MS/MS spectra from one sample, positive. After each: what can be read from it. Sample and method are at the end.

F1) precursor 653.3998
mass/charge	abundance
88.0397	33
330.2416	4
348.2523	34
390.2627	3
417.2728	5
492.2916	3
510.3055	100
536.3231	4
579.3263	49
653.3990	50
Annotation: By mass alone: 88.0397 C3H6NO2+. Formula candidates: C34H57N2O10+, score 0.11. RT 4.9 min.

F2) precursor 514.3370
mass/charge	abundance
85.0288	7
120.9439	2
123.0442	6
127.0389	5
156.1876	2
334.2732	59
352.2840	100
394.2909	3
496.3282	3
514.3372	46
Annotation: Tentative composition C27H48NO8+. Confidence 0.80. RT 5.1 min.
Peak formulas, by exact mass: 514.3372 = C27H48NO8+ precursor; 352.2840 = C21H38NO3+; 334.2732 = C21H36NO2+; 127.0389 = C6H7O3+; 123.0442 = C7H7O2+; 85.0288 = C4H5O2+

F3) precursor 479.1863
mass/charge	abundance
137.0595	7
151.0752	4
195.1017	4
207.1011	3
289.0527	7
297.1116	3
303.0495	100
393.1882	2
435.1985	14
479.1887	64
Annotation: C22H32NaO10+; most likely C22H32O10 as [M+Na]+. No structure assigned. RT 5.2 min.

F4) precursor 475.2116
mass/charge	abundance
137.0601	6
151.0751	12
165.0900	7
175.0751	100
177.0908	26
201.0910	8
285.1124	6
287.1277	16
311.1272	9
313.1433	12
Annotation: Tentative composition C29H31O6+. Confidence 0.63. RT 5.2 min.
Peak formulas, by exact mass: 313.1433 = C19H21O4+; 311.1272 = C19H19O4+; 287.1277 = C17H19O4+; 285.1124 = C17H17O4+; 201.0910 = C13H13O2+; 177.0908 = C11H13O2+; 175.0751 = C11H11O2+; 151.0751 = C9H11O2+; 137.0601 = C8H9O2+

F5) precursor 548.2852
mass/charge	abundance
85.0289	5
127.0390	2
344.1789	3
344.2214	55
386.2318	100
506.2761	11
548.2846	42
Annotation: Precursor loses C2H2O to 506.2761, C6H10O5 to 386.2318. Formula candidates: C29H42NO9+, score 0.75. If C29H42NO9+: assigned ions: 506.2761 C27H40NO8+, 386.2318 C23H32NO4+, 344.2214 C21H30NO3+, 85.0289 C4H5O2+. RT 5.2 min.

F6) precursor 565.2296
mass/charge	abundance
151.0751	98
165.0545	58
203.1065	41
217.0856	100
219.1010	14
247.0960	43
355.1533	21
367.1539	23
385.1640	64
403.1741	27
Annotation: Formula candidates: C28H37O12+, score 0.51. Top candidate: [M+H]+ of C28H36O12. If C28H37O12+: fragment formulas: 403.1741 C22H27O7+, 385.1640 C22H25O6+, 367.1539 C22H23O5+, 355.1533 C21H23O5+, 247.0960 C14H15O4+, 219.1010 C13H15O3+, 217.0856 C13H13O3+, 203.1065 C13H15O2+, 165.0545 C9H9O3+, 151.0751 C9H11O2+. RT 5.3 min.

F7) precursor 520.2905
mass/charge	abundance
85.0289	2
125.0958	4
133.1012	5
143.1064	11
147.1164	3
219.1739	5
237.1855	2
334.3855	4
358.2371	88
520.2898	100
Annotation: Tentative composition C28H42NO8+. Confidence 0.50. RT 5.3 min.
Peak formulas, by exact mass: 520.2898 = C28H42NO8+ precursor; 358.2371 = C22H32NO3+; 219.1739 = C15H23O+; 143.1064 = C8H15O2+; 133.1012 = C10H13+; 125.0958 = C8H13O+

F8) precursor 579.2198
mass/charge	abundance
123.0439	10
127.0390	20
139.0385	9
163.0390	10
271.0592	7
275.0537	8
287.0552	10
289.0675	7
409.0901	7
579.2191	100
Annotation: Tentative composition C30H36NaO10+. Confidence 0.51. RT 5.3 min.
Peak formulas, by exact mass: 579.2191 = C30H36NaO10+ precursor; 289.0675 = C13H14NaO6+; 287.0552 = C15H11O6+; 275.0537 = C12H12NaO6+; 163.0390 = C9H7O3+; 139.0385 = C7H7O3+; 127.0390 = C6H7O3+; 123.0439 = C7H7O2+

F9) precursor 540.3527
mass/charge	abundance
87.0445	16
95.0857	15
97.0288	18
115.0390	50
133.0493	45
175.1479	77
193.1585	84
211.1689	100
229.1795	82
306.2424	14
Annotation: Tentative composition C29H50NO8+. Confidence 0.59. RT 5.4 min.
Peak formulas, by exact mass: 306.2424 = C19H32NO2+; 229.1795 = C13H25O3+; 211.1689 = C13H23O2+; 193.1585 = C13H21O+; 175.1479 = C13H19+; 133.0493 = C5H9O4+; 115.0390 = C5H7O3+; 97.0288 = C5H5O2+; 95.0857 = C7H11+; 87.0445 = C4H7O2+

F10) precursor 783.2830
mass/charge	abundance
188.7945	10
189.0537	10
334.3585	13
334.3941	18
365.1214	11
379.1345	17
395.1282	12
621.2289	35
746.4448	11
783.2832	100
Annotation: Tentative composition C38H48NaO16+. RT 5.4 min.

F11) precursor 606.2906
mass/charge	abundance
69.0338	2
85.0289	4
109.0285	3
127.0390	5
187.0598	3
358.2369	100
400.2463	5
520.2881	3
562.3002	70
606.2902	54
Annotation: Tentative composition C31H44NO11+. Confidence 0.63. RT 5.5 min.
Peak formulas, by exact mass: 606.2902 = C31H44NO11+ precursor; 562.3002 = C30H44NO9+ loss of CO2; 358.2369 = C22H32NO3+; 127.0390 = C6H7O3+

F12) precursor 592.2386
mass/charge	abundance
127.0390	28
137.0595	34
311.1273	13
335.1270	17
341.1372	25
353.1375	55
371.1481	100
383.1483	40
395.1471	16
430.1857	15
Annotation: C29H38NO12+; most likely C29H37NO12 as [M+H]+. No structure assigned. Confidence 0.74. RT 5.5 min.
Peak formulas, by exact mass: 430.1857 = C23H28NO7+; 383.1483 = C22H23O6+; 371.1481 = C21H23O6+; 353.1375 = C21H21O5+; 341.1372 = C20H21O5+; 335.1270 = C21H19O4+; 311.1273 = C19H19O4+; 137.0595 = C8H9O2+; 127.0390 = C6H7O3+

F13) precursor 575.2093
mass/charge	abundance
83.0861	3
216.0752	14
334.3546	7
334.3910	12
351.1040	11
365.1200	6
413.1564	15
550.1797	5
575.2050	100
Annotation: Precursor loses C6H10O5 to 413.1564. By mass alone: 83.0861 C6H11+. RT 5.5 min.

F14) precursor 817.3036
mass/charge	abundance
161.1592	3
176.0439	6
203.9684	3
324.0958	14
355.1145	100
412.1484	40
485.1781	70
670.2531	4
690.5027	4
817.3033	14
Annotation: Tentative composition C42H50NaO15+. Another ion of the same compound would help confirm this. Confidence 0.71. RT 5.5 min.
Peak formulas, by exact mass: 817.3033 = C42H50NaO15+ precursor; 485.1781 = C24H30NaO9+; 412.1484 = C21H25NaO7+•; 355.1145 = C18H20NaO6+; 324.0958 = C17H17NaO5+•

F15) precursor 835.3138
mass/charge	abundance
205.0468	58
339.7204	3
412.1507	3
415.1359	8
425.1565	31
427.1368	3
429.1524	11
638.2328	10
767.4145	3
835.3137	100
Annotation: C42H52NaO16+; most likely C42H52O16 as [M+Na]+. No structure assigned. Confidence 0.76. RT 5.6 min.
Candidates for C42H52O16 [M+Na]+, with the chance of each: COc1cc(C(O)C(CO)Oc2c(OC)cc(C(O)C(CO)Oc3c(OC)cc(C4Oc5c(OC)cc(CCCO)cc5C4CO)cc3OC)cc2OC)ccc1O (in silico), p=20%; not listed, p=80%
Peak formulas, by exact mass: 835.3137 = C42H52NaO16+ precursor; 638.2328 = C32H39NaO12+•; 429.1524 = C21H26NaO8+; 427.1368 = C21H24NaO8+; 425.1565 = C22H26NaO7+; 415.1359 = C20H24NaO8+; 205.0468 = C9H10NaO4+

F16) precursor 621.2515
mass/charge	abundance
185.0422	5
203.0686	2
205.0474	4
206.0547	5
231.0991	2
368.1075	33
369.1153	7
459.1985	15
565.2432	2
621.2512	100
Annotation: Tentative composition C31H41O13+. A better scan would help confirm this. RT 5.6 min.

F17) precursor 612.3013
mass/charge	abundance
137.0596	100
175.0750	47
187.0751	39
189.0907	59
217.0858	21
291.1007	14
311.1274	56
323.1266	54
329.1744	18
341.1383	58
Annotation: C30H46NO12+; most likely C30H42O12 as [M+NH4]+. No structure assigned. Confidence 0.87. RT 5.6 min.
Candidates for C30H42O12 [M+NH4]+, with the chance of each: CCCCOC(c1ccc(O)c(OC)c1)C1COC(c2ccc(O)c(OC)c2)C1COC1OC(CO)C(O)C(O)C1O, p=34%; CCCCOC(c1ccc(O)c(OC)c1)C1COC(c2ccc(OC3OC(CO)C(O)C(O)C3O)c(OC)c2)C1CO (in silico), p=5%; not listed, p=61%
Peak formulas, by exact mass: 329.1744 = C20H25O4+; 323.1266 = C20H19O4+; 311.1274 = C19H19O4+; 291.1007 = C19H15O3+; 217.0858 = C13H13O3+; 189.0907 = C12H13O2+; 187.0751 = C12H11O2+; 175.0750 = C11H11O2+; 137.0596 = C8H9O2+

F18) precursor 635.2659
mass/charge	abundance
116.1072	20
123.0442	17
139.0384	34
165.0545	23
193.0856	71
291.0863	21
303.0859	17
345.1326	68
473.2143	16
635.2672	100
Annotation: C30H44NaO13+; most likely C30H44O13 as [M+Na]+. No structure assigned. A better scan would help confirm this. Confidence 0.90. RT 5.7 min.
Peak formulas, by exact mass: 635.2672 = C30H44NaO13+ precursor; 473.2143 = C24H34NaO8+; 303.0859 = C16H15O6+; 291.0863 = C15H15O6+; 193.0856 = C11H13O3+; 165.0545 = C9H9O3+; 139.0384 = C7H7O3+; 123.0442 = C7H7O2+

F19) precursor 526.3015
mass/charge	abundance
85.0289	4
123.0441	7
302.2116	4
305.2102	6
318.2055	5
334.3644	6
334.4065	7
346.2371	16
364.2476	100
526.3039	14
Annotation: C27H44NO9+; most likely C27H43NO9 as [M+H]+. No structure assigned. Confidence 0.72. RT 5.7 min.
Peak formulas, by exact mass: 526.3039 = C27H44NO9+ precursor; 364.2476 = C21H34NO4+; 346.2371 = C21H32NO3+; 318.2055 = C19H28NO3+; 305.2102 = C19H29O3+; 123.0441 = C7H7O2+; 85.0289 = C4H5O2+

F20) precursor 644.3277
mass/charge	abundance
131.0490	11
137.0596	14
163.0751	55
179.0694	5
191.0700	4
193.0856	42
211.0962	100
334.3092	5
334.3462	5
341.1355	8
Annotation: C31H50NO13+; most likely C31H46O13 as [M+NH4]+. No structure assigned. A better scan would help confirm this. Confidence 0.87. RT 5.7 min.
Peak formulas, by exact mass: 334.3462 = C23H44N+; 334.3092 = C22H40NO+; 211.0962 = C11H15O4+; 193.0856 = C11H13O3+; 191.0700 = C11H11O3+; 163.0751 = C10H11O2+; 137.0596 = C8H9O2+; 131.0490 = C9H7O+

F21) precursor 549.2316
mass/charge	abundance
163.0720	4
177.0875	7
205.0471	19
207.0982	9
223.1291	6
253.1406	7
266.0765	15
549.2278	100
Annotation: Tentative composition C26H38NaO11+. A better scan would help confirm this. Confidence 0.85. RT 5.8 min.
Candidates for C26H38O11 [M+Na]+, with the chance of each: C=CC(C)(O)CCC=C(C)C(=O)OCC1CCC2C(C=O)=COC(OC3OC(CO)C(O)C(O)C3O)C12, p=19%; CC(=CCO)CCC=C(C)C(=O)OC1CC(C)C2C(OC3OC(CO)C(O)C(O)C3O)OC=C(C=O)C12, p=5%; not listed, p=76%
Peak formulas, by exact mass: 549.2278 = C26H38NaO11+ precursor; 266.0765 = C11H15NaO6+•; 253.1406 = C12H22NaO4+; 205.0471 = C9H10NaO4+

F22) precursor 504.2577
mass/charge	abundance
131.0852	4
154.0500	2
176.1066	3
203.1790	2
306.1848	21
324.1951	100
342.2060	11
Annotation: Precursor loses C6H10O5 to 342.2060, C6H12O6 to 324.1951. Formula candidates: C27H38NO8+, score 0.32. RT 5.9 min.

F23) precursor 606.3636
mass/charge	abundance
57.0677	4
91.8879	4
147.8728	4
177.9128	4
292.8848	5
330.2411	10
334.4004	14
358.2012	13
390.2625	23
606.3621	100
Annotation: Tentative composition C33H52NO9+. Another ion of the same compound would help confirm this. Confidence 0.52. RT 5.9 min.
Peak formulas, by exact mass: 606.3621 = C33H52NO9+ precursor; 390.2625 = C23H36NO4+; 358.2012 = C21H28NO4+

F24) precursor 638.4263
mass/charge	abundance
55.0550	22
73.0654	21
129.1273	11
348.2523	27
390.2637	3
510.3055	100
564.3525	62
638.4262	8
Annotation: Formula candidates: C35H60NO9+, score 0.81. If C35H60NO9+: assigned ions: 564.3525 C31H50NO8+, 510.3055 C27H44NO8+, 348.2523 C21H34NO3+, 129.1273 C8H17O+, 73.0654 C4H9O+, 55.0550 C4H7+. RT 5.9 min.

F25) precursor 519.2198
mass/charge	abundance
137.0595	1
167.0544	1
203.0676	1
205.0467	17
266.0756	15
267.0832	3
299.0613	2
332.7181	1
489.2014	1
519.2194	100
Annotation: Tentative composition C25H36NaO10+. A better scan would help confirm this. Confidence 0.82. RT 5.9 min.
Peak formulas, by exact mass: 519.2194 = C25H36NaO10+ precursor; 267.0832 = C11H16NaO6+; 266.0756 = C11H15NaO6+•; 205.0467 = C9H10NaO4+; 203.0676 = C10H12NaO3+; 167.0544 = C5H11O6+; 137.0595 = C8H9O2+

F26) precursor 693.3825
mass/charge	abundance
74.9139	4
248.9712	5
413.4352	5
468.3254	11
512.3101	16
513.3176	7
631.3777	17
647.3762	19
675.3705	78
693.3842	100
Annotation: C35H58NaO12+; most likely C35H58O12 as [M+Na]+. No structure assigned. Confidence 0.78. RT 6.1 min.
Peak formulas, by exact mass: 693.3842 = C35H58NaO12+ precursor; 675.3705 = C35H56NaO11+ loss of H2O; 647.3762 = C34H56NaO10+ loss of CH2O2; 513.3176 = C29H46NaO6+; 512.3101 = C29H45NaO6+•

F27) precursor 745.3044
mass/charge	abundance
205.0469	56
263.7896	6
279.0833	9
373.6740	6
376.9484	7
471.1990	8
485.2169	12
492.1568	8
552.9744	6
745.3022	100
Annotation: Tentative composition C36H50NaO15+. A better scan would help confirm this. Confidence 0.71. RT 6.1 min.
Peak formulas, by exact mass: 745.3022 = C36H50NaO15+ precursor; 471.1990 = C24H32NaO8+; 279.0833 = C12H16NaO6+; 205.0469 = C9H10NaO4+

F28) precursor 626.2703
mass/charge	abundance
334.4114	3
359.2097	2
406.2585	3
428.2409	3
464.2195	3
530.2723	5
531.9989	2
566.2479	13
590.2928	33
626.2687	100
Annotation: Precursor loses HCl to 590.2928, C2H4O2 to 566.2479. RT 6.2 min.

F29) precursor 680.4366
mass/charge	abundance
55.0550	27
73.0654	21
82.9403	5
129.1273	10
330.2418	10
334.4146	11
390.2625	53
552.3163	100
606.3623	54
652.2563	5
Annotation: Formula candidates: C37H62NO10+, score 0.68. Top candidate: [M+NH4]+ of C37H58O10. If C37H62NO10+: fragment formulas: 606.3623 C33H52NO9+, 552.3163 C29H46NO9+, 390.2625 C23H36NO4+, 330.2418 C21H32NO2+, 129.1273 C8H17O+, 73.0654 C4H9O+, 55.0550 C4H7+. RT 6.2 min.

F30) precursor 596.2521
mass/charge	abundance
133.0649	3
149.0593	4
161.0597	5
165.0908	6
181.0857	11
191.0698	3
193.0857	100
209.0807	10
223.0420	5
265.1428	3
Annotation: Formula candidates: C25H42NO15+, score 0.45. RT 6.2 min.

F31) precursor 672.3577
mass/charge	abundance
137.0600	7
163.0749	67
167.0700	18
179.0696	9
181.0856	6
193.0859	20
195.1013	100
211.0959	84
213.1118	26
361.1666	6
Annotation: Formula candidates: C33H54NO13+, score 0.37. RT 6.2 min.

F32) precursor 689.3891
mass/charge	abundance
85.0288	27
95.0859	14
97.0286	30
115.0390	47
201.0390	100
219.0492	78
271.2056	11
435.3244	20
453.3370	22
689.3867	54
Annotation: Tentative composition C38H57O11+. Confidence 0.51. RT 6.3 min.
Peak formulas, by exact mass: 689.3867 = C38H57O11+ precursor; 453.3370 = C30H45O3+; 435.3244 = C30H43O2+; 271.2056 = C19H27O+; 219.0492 = C8H11O7+; 201.0390 = C8H9O6+; 115.0390 = C5H7O3+; 97.0286 = C5H5O2+; 95.0859 = C7H11+; 85.0288 = C4H5O2+

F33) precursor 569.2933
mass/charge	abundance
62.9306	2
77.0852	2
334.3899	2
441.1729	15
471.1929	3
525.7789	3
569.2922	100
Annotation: C27H46NaO11+; most likely C27H46O11 as [M+Na]+. No structure assigned. A better scan would help confirm this. Confidence 0.84. RT 6.3 min.
Peak formulas, by exact mass: 569.2922 = C27H46NaO11+ precursor; 441.1729 = C19H30NaO10+

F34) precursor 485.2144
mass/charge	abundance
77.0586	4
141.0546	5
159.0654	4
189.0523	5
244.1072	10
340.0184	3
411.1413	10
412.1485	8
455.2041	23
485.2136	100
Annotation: Tentative composition C25H34NaO8+. Confidence 0.90. RT 6.5 min.
Peak formulas, by exact mass: 485.2136 = C25H34NaO8+ precursor; 455.2041 = C24H32NaO7+ loss of CH2O; 412.1485 = C21H25NaO7+•; 411.1413 = C21H24NaO7+ loss of C4H10O; 244.1072 = C13H17NaO3+•; 189.0523 = C9H10NaO3+; 159.0654 = C7H11O4+; 141.0546 = C7H9O3+

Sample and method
Source: Tilia americana
Mass spectrometer: Orbitrap Fusion
Sample: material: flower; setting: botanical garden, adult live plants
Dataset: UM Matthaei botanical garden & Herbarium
Keywords: Plant peptides
Accession: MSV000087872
